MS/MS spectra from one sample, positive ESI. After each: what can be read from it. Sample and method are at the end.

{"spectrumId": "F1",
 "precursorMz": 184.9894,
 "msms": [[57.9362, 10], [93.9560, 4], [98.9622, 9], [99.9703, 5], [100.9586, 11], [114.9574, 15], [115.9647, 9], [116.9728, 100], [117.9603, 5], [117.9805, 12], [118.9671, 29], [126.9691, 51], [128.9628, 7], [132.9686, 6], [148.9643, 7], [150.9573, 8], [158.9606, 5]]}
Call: Likely inorganic or metal-containing ion. Elutes at 12.1 min.

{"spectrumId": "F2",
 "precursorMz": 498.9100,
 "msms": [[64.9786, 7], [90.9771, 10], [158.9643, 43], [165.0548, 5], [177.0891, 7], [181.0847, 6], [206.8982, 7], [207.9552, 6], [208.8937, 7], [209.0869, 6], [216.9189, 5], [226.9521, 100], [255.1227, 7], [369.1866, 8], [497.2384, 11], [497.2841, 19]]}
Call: Likely inorganic or metal-containing ion. Elutes at 12.4 min.

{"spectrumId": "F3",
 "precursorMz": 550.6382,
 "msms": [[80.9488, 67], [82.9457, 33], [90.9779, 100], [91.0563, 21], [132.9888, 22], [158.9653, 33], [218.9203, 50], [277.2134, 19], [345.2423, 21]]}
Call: Likely inorganic or metal-containing ion. Elutes at 12.5 min.

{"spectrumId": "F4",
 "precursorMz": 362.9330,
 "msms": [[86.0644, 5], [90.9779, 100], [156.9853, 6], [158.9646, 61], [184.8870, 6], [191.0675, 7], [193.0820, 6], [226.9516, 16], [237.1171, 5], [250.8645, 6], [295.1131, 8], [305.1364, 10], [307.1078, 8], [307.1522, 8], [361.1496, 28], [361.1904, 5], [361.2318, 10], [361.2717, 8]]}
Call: Likely inorganic or metal-containing ion. Elutes at 12.6 min.

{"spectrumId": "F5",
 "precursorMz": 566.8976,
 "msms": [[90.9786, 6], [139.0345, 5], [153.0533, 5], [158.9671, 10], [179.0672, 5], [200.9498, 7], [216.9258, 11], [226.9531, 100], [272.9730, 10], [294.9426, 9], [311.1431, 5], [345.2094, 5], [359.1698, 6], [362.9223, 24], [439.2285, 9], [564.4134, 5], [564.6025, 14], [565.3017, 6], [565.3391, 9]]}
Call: Likely inorganic or metal-containing ion. A better scan would help confirm this. Elutes at 12.8 min.

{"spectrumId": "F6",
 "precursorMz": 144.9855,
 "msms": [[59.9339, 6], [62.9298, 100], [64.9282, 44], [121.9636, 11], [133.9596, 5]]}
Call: Likely inorganic or metal-containing ion. Elutes at 12.9 min.

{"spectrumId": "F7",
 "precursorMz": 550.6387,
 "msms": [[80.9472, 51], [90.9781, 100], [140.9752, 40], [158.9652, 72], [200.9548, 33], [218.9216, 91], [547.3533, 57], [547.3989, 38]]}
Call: Likely inorganic or metal-containing ion. A better scan would help confirm this. Elutes at 13.0 min.

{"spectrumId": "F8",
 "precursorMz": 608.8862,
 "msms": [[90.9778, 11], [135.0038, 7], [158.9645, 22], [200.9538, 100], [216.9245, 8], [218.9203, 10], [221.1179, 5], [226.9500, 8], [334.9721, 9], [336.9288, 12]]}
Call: Likely inorganic or metal-containing ion. Elutes at 13.1 min.

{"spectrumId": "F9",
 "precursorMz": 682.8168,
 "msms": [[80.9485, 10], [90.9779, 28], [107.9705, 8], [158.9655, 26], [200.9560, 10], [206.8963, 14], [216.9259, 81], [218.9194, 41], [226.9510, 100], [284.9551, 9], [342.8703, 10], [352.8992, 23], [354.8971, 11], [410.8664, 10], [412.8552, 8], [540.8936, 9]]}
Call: Likely inorganic or metal-containing ion. Elutes at 13.1 min.

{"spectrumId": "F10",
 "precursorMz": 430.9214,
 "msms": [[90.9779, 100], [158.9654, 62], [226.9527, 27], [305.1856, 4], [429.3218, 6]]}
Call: Likely inorganic or metal-containing ion. Elutes at 13.1 min.

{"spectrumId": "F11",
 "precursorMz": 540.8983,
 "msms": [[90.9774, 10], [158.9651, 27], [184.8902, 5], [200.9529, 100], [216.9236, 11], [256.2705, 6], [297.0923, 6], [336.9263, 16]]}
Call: Likely inorganic or metal-containing ion. Elutes at 13.1 min.

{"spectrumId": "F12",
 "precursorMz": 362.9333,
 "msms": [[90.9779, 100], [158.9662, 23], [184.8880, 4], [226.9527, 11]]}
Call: Likely salt cluster ion: C2H9O10SNa6+. Elutes at 13.1 min.

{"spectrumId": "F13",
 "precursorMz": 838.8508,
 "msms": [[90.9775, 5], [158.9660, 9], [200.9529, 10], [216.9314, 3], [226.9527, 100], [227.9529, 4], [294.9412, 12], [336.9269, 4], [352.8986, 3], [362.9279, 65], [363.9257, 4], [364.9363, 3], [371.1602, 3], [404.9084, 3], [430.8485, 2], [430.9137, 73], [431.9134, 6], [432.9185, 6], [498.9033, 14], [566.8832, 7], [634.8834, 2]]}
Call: Likely salt cluster ion: C12H8O20F6Na11+. A better scan would help confirm this. Elutes at 13.2 min.

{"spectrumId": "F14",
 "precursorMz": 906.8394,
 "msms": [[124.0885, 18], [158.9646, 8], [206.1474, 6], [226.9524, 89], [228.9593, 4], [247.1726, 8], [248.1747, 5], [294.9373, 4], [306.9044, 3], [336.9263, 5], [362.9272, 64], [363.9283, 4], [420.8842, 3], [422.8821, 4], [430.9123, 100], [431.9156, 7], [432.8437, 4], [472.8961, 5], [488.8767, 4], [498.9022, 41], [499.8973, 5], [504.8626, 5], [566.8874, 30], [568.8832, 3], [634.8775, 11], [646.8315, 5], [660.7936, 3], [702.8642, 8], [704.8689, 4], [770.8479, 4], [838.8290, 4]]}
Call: Likely salt cluster ion: C13H13O26Na14+. A better scan would help confirm this. Elutes at 13.2 min.

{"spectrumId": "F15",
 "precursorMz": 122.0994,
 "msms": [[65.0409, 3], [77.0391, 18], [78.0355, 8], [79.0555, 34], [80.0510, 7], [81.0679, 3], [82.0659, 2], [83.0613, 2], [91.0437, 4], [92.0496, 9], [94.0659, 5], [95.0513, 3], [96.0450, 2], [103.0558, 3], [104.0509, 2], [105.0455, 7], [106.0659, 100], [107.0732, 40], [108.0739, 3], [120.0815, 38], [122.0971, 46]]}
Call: Likely formula C8H11N ([M+H]+, ion C8H12N+). Elutes at 13.2 min.
Annotated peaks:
m/z 122.0971 precursor
m/z 106.0659 C7H8N+
m/z 94.0659 C6H8N+
m/z 92.0496 C6H6N+
m/z 79.0555 C6H7+
m/z 77.0391 C6H5+
Ranked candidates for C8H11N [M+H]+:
2,4,6-Trimethylpyridine, Cc1cc(C)nc(C)c1: 25%
2,4-Dimethylaniline, Cc1ccc(N)c(C)c1: 7%
N,N-Dimethylaniline, CN(C)c1ccccc1: 4%
other: 64%

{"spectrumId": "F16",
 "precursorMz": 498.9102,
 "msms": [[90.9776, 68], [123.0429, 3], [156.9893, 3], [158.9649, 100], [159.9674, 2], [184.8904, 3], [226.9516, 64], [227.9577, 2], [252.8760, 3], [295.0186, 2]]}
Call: Likely inorganic or metal-containing ion. Elutes at 13.2 min.

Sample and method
Organism: Homo sapiens
MS platform: maXis
Preparation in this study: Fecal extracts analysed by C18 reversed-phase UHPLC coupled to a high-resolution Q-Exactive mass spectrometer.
Clinical group: Crohn's disease
Material: feces
Study: IBD Severity Part 2 Human Samples
Accession: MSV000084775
